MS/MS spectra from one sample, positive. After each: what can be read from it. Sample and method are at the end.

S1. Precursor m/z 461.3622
strong (>30%): 57.0707 [C4H9+] 71.0862 [C5H11+] 85.1017 [C6H13+] 149.0230 [C8H5O3+] 195.0359
medium (5-30%): 99.1172 [C7H15+] 116.9680 167.0700 [C9H11O3+] 421.3760 461.3632 [C29H49O4+ (precursor)]
weak (<5%): 69.0706 [C5H9+] 81.0703 83.0862 92.0229 165.0539 254.2845 307.1911 444.3856
Result: [M+H]+ of C29H48O4; a weak lead is CC(C)CCCCCCCCOC(=O)c1ccccc1C(=O)OCCCCCCCC(C)C or something close to it. Class: Benzene and substituted derivatives. Estimated probability 0.51. RT = 539 s.
Ranked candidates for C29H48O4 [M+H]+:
  CC(C)CCCCCCCCOC(=O)c1ccccc1C(=O)OCCCCCCCC(C)C 0.16
  1-O-decyl 2-O-undecyl benzene-1,2-dicarboxylate, CCCCCCCCCCCOC(=O)c1ccccc1C(=O)OCCCCCCCCCC 0.08
  CC(C)CCCCCCCCCCOC(=O)c1ccccc1C(=O)OCCCCCC(C)C 0.05
  1-O-decyl 2-O-(9-methyldecyl) benzene-1,2-dicarboxylate, CCCCCCCCCCOC(=O)c1ccccc1C(=O)OCCCCCCCCC(C)C 0.04
  2-O-(8-methylnonyl) 1-O-undecyl benzene-1,2-dicarboxylate, CCCCCCCCCCCOC(=O)c1ccccc1C(=O)OCCCCCCCC(C)C 0.03
  not listed 0.64

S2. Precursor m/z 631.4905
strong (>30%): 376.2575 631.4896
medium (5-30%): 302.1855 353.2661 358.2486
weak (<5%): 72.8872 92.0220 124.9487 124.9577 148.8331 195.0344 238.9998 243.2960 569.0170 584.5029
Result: Ion formula probably C37H68NaO6+. This ion alone may not settle the call. RT = 539 s

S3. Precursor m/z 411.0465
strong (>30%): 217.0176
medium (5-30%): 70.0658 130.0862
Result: Small ions: 130.0862 C6H12NO2+, 70.0658 C4H8N+. RT = 540 s

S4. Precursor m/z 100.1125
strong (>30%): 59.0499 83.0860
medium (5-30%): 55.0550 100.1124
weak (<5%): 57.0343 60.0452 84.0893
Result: The ion is C6H14N+. RT = 542 s

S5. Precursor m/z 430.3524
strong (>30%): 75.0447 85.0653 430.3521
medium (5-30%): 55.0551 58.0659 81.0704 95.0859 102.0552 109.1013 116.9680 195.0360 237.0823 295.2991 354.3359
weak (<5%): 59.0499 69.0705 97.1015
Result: Ranked ion formulas (unconfirmed): C24H48NO5+ 0.77. Under C24H48NO5+: fragment formulas: 109.1013 C8H13+, 95.0859 C7H11+, 85.0653 C5H9O+, 81.0704 C6H9+, 75.0447 C3H7O2+, 55.0551 C4H7+. RT = 545 s

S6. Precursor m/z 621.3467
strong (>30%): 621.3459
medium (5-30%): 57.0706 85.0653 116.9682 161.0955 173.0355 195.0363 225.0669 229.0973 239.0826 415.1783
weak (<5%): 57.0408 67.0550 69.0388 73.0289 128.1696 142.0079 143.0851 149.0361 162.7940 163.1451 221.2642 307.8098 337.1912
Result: Small ions: 85.0653 C5H9O+, 73.0289 C3H5O2+. RT = 539 s

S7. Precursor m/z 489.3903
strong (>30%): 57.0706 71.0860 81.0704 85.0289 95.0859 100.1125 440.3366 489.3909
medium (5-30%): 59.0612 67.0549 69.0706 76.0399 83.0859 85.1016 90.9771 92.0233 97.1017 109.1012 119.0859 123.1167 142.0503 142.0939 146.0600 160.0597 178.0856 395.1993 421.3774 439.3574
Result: Ranked ion formulas (unconfirmed): C26H53N2O6+ 0.09. Small ions: 146.0600 C9H8NO+, 142.0503 C6H8NO3+, 123.1167 C9H15+, 119.0859 C9H11+, 109.1012 C8H13+, 100.1125 C6H14N+, 97.1017 C7H13+, 95.0859 C7H11+, 85.1016 C6H13+, 85.0289 C4H5O2+, 83.0859 C6H11+, 81.0704 C6H9+, 76.0399 C2H6NO2+, 71.0860 C5H11+, 69.0706 C5H9+, 67.0549 C5H7+. RT = 535 s

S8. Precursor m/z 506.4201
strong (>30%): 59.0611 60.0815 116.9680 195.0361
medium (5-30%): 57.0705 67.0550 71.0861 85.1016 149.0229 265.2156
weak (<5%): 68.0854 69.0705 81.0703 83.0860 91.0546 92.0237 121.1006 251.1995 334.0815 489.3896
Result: Ion formula probably C31H56NO4+. This spectrum alone may not be enough to confirm it. Much of the strong signal is not assigned to this ion. RT = 546 s

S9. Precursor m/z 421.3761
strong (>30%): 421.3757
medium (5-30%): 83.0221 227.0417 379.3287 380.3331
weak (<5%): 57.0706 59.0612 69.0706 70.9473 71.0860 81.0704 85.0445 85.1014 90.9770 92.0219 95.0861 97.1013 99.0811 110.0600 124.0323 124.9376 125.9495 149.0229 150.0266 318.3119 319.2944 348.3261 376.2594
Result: Small ions: 110.0600 C6H8NO+, 97.1013 C7H13+, 85.1014 C6H13+, 81.0704 C6H9+, 71.0860 C5H11+. RT = 536 s

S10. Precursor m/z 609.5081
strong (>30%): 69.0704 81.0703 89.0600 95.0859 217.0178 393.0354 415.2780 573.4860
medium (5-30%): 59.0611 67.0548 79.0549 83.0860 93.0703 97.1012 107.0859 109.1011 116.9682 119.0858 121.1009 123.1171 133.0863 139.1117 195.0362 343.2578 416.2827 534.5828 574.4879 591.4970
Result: The ion is C37H69O6+. RT = 535 s

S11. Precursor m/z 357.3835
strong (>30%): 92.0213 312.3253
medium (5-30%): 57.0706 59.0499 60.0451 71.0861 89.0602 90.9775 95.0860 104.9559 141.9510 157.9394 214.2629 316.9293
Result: Small ions: 95.0860 C7H11+, 89.0602 C4H9O2+, 71.0861 C5H11+, 60.0451 C2H6NO+, 57.0706 C4H9+. Often a marker: 89.0602 (polyethylene glycol unit); isomers are possible. RT = 544 s

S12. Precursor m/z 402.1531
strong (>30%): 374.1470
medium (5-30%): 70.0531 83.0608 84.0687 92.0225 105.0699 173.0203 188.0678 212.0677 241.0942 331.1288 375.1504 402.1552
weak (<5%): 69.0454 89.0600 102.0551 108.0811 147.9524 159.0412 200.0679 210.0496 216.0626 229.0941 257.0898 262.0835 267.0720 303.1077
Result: Small ions: 105.0699 C8H9+, 83.0608 C4H7N2+. RT = 546 s

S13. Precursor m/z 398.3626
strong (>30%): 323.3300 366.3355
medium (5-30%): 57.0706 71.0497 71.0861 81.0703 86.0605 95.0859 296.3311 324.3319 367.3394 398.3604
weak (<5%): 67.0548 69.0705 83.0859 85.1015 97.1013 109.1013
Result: Likely formula C24H47NO3 ([M+H]+, ion C24H48NO3+). RT = 544 s

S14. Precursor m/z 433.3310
strong (>30%): 57.0707 [C4H9+] 71.0862 [C5H11+] 85.1017 [C6H13+] 149.0231 [C8H5O3+] 238.9994
medium (5-30%): 89.0602 133.0863 217.0181
weak (<5%): 92.0225 415.3581
Result: Likely formula C27H44O4 ([M+H]+, ion C27H45O4+). Class: Benzene and substituted derivatives. Estimated probability 0.88. RT = 537 s.
Ranked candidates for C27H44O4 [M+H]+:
  CC(C)CCCCCCCOC(=O)c1ccccc1C(=O)OCCCCCCC(C)C 0.14
  2-O-decyl 1-O-nonyl benzene-1,2-dicarboxylate, CCCCCCCCCCOC(=O)c1ccccc1C(=O)OCCCCCCCCC 0.09
  not listed 0.77

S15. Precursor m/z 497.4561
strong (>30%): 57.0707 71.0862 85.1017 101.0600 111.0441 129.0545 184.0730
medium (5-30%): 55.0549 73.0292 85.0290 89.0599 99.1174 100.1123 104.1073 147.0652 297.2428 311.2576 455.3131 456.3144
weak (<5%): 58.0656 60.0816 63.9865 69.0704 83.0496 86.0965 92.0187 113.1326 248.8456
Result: Small ions: 129.0545 C6H9O3+, 111.0441 C6H7O2+, 104.1073 C5H14NO+, 101.0600 C5H9O2+, 100.1123 C6H14N+, 99.1174 C7H15+, 89.0599 C4H9O2+, 85.1017 C6H13+, 85.0290 C4H5O2+, 71.0862 C5H11+, 55.0549 C4H7+. Often a marker: 104.1073 (choline); isomers are possible. RT = 544 s

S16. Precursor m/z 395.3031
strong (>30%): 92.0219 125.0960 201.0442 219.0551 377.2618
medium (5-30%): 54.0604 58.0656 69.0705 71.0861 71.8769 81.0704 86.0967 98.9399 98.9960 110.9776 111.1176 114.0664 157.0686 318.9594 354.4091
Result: Small ions: 125.0960 C8H13O+, 114.0664 C4H8N3O+, 111.1176 C8H15+, 86.0967 C5H12N+, 81.0704 C6H9+, 71.0861 C5H11+, 69.0705 C5H9+, 58.0656 C3H8N+. RT = 538 s

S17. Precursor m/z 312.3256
strong (>30%): 312.3255 [C20H42NO+ (precursor)]
medium (5-30%): 57.0706 [C4H9+] 60.0452 [C2H6NO+] 71.0862 [C5H11+]
weak (<5%): 67.0548 [C5H7+] 69.0705 [C5H9+] 81.0706 [C6H9+] 83.0859 [C6H11+] 85.1016 [C6H13+] 92.0197 95.0859 [C7H11+] 97.1016 109.1008 [C8H13+] 111.9737 113.0518 117.0901 118.0866 209.1168 210.1203 236.7517 237.1109 268.2993
Result: [M+H]+ of C20H41NO; a weak lead is N-octadecylacetamide, CCCCCCCCCCCCCCCCCCNC(C)=O or something close to it. Estimated probability 0.63. RT = 535 s.
Ranked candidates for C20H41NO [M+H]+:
  N-octadecylacetamide, CCCCCCCCCCCCCCCCCCNC(C)=O 0.63
  not listed 0.37

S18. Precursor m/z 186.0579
strong (>30%): 186.0579 [C8H12NO2S+ (precursor)]
medium (5-30%): 84.9602 106.0654 [C7H8N+]
weak (<5%): 57.0706 [C4H9+] 74.0970 88.0221 [C3H6NS+] 92.0239 93.0576 [C6H7N+•] 102.9708 126.0915 [C7H12NO+] 130.1591 168.0474 [C8H10NOS+]
Result: Ion formula probably C8H12NO2S+. Estimated probability 0.62. RT = 541 s

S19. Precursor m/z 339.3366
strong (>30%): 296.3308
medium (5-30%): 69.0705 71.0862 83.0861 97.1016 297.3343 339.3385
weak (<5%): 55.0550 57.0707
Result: The ion is C21H43N2O+. RT = 538 s

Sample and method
Organism or sample type: Homo sapiens
Mass spectrometer: Q-Exactive MS
Study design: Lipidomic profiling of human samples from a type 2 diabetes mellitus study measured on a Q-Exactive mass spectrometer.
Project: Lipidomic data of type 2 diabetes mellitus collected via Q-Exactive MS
Tags: metabolomics
Accession: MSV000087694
